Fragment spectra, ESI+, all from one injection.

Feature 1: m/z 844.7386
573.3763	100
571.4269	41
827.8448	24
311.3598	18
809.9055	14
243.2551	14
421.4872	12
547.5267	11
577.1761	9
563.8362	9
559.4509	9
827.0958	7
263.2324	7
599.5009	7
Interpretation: Tentative composition C53H98NO6+. Some main peaks are unassigned, so the spectrum may be mixed. Elutes at 1314 s.

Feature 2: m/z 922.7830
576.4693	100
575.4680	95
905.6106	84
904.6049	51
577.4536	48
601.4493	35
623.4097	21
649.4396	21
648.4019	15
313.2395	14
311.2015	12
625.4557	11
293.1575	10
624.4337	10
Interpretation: Tentative composition C59H104NO6+. (p = 0.57). Elutes at 1315 s.

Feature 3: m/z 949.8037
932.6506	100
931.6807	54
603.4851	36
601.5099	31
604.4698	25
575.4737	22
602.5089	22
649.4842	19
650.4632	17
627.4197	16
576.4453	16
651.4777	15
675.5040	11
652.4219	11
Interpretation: Tentative composition C61H106NO6+. What was isolated is the M+1 isotope of that ion. Elutes at 1320 s.

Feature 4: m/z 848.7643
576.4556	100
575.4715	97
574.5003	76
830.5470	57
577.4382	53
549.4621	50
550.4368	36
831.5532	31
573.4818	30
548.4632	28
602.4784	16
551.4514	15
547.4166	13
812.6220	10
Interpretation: Tentative composition C53H100NO6+. What was isolated is the M+2 isotope of that ion. Elutes at 1322 s.

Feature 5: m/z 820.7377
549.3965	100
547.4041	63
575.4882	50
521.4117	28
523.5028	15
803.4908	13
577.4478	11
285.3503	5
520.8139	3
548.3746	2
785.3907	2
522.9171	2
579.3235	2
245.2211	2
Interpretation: Tentative composition C51H98NO6+. A better scan would help confirm this. Some main peaks are unassigned, so the spectrum may be mixed. Elutes at 1327 s.

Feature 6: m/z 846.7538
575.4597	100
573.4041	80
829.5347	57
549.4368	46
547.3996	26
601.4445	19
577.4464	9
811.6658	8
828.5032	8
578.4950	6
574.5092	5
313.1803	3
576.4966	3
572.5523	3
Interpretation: Tentative composition C53H100NO6+. A better scan would help confirm this. Some main peaks are unassigned, so the spectrum may be mixed. Elutes at 1330 s.

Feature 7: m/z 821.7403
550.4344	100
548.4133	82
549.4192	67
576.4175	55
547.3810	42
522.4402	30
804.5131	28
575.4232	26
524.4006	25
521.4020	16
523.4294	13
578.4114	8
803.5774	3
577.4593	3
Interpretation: Tentative composition C51H98NO6+. What was isolated is the M+1 isotope of that ion. Elutes at 1335 s.

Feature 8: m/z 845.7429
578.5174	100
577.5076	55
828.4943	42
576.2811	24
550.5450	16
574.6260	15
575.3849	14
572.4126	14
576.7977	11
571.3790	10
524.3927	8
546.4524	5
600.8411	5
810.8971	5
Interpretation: Tentative composition C53H98NO6+. What was isolated is the M+1 isotope of that ion. (p = 0.65). Elutes at 1341 s.

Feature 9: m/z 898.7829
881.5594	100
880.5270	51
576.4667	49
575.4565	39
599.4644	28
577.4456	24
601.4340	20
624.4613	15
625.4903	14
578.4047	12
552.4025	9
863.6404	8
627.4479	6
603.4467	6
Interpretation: Tentative composition C57H104NO6+. A better scan would help confirm this. Some main peaks are unassigned, so the spectrum may be mixed. Elutes at 1342 s.

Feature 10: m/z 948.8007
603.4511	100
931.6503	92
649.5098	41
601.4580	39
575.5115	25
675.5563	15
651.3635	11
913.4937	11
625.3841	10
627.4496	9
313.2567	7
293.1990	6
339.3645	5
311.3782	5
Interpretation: Tentative composition C61H106NO6+. Class: Glycerolipids. (p = 0.81). Elutes at 1345 s.

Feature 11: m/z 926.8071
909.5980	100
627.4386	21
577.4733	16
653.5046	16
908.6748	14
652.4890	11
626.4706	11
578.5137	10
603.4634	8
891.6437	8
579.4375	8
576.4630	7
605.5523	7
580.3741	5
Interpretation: Tentative composition C59H108NO6+. A better scan would help confirm this. Some main peaks are unassigned, so the spectrum may be mixed. Elutes at 1347 s.

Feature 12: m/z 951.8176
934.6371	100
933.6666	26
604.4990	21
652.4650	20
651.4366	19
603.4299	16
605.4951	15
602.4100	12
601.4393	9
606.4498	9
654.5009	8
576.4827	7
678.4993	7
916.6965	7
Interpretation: Tentative composition C61H108NO6+. What was isolated is the M+1 isotope of that ion. Elutes at 1350 s.

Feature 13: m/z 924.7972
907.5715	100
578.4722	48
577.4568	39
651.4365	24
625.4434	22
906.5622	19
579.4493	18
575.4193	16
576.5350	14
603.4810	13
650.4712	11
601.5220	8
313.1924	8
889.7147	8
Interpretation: Tentative composition C59H106NO6+. Some main peaks are unassigned, so the spectrum may be mixed. Elutes at 1352 s.

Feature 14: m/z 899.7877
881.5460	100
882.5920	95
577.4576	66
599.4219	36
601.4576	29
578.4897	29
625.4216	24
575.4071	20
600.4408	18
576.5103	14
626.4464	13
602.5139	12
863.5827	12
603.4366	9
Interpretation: Tentative composition C57H104NO6+. What was isolated is the M+1 isotope of that ion. Elutes at 1354 s.

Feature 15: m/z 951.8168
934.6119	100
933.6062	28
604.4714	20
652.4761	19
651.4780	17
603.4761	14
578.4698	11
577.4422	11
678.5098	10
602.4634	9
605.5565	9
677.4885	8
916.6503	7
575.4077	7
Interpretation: Tentative composition C61H108NO6+. What was isolated is the M+1 isotope of that ion. Elutes at 1363 s.

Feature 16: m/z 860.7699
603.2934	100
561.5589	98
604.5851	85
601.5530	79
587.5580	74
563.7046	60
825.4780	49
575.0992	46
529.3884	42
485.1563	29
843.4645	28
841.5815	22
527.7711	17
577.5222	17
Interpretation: Tentative composition C54H102NO6+. Elutes at 1364 s.

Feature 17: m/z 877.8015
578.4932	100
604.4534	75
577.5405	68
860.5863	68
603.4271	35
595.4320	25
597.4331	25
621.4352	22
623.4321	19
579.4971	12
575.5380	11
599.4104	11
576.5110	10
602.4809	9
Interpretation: Tentative composition C54H105N2O6+. Another ion of the same compound would help confirm this. Some main peaks are unassigned, so the spectrum may be mixed. Elutes at 1366 s.

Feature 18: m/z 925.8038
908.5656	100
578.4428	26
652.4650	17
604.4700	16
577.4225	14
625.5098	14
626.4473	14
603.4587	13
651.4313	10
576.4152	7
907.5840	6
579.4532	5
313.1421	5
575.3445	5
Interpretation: Tentative composition C59H106NO6+. What was isolated is the M+1 isotope of that ion. Elutes at 1369 s.

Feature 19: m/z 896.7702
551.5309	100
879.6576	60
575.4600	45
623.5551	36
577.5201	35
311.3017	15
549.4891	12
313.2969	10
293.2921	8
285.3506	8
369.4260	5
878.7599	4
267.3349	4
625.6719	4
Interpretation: Tentative composition C57H102NO6+. (p = 0.74). Elutes at 1370 s.

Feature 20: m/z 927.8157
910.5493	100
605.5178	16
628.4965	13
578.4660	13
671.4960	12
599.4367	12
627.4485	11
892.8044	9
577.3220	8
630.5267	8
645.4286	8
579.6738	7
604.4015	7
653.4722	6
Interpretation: Tentative composition C58H107N2O6+. Another ion of the same compound would help confirm this. Some main peaks are unassigned, so the spectrum may be mixed. Elutes at 1377 s.

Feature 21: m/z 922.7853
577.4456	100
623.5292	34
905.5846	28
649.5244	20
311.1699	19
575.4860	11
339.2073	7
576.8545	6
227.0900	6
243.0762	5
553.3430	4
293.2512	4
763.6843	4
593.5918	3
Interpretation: C59H104NO6+; most likely C59H100O6 as [M+NH4]+. No structure assigned. (p = 0.79). Elutes at 1378 s.

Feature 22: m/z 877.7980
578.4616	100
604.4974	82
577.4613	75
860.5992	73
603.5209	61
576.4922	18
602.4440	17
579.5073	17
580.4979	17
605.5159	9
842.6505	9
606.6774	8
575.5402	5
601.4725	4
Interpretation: Tentative composition C54H105N2O6+. Another ion of the same compound would help confirm this. Some main peaks are unassigned, so the spectrum may be mixed. Elutes at 1381 s.

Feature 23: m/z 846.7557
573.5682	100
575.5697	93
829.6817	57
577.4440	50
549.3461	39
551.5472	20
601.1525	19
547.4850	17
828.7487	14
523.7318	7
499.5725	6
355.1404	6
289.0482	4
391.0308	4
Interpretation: Precursor loses H2O to 828.7487. Tentative composition C53H100NO6+. A better scan would help confirm this. Some main peaks are unassigned, so the spectrum may be mixed. Elutes at 1392 s.

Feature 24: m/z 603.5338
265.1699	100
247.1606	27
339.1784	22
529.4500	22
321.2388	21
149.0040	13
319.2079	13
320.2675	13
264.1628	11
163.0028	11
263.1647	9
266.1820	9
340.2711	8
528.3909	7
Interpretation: Tentative composition C39H71O4+. Some main peaks are unassigned, so the spectrum may be mixed. Elutes at 1395 s.

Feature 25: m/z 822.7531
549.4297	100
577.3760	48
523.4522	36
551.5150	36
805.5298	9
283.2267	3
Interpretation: Tentative composition C51H100NO6+. Some main peaks are unassigned, so the spectrum may be mixed. Elutes at 1397 s.

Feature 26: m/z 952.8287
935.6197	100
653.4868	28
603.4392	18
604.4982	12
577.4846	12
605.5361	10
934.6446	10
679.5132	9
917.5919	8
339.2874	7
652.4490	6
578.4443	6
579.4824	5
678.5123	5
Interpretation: Tentative composition C61H108NO6+. What was isolated is the M+2 isotope of that ion. Elutes at 1401 s.

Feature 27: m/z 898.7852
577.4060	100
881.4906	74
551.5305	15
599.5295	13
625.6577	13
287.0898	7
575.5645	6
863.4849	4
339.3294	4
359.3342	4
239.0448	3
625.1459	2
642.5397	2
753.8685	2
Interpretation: Tentative composition C57H104NO6+. A better scan would help confirm this. Some main peaks are unassigned, so the spectrum may be mixed. Elutes at 1405 s.

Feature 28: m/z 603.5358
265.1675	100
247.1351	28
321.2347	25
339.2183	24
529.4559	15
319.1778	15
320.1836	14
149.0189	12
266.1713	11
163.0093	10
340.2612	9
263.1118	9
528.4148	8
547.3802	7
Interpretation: Tentative composition C39H71O4+. A better scan would help confirm this. Some main peaks are unassigned, so the spectrum may be mixed. Elutes at 1406 s.

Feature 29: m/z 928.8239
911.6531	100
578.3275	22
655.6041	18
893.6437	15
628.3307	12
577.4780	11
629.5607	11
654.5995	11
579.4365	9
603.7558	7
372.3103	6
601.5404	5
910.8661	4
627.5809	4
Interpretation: Tentative composition C59H110NO6+. A better scan would help confirm this. Some main peaks are unassigned, so the spectrum may be mixed. Elutes at 1409 s.

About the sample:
Organism or sample type: Mus musculus
Instrument: LTQ-FT Thermo Scientific
Treatment: fed high-fat diet
Genotype: wild type
Material: hepatocyte lipid droplets
Method: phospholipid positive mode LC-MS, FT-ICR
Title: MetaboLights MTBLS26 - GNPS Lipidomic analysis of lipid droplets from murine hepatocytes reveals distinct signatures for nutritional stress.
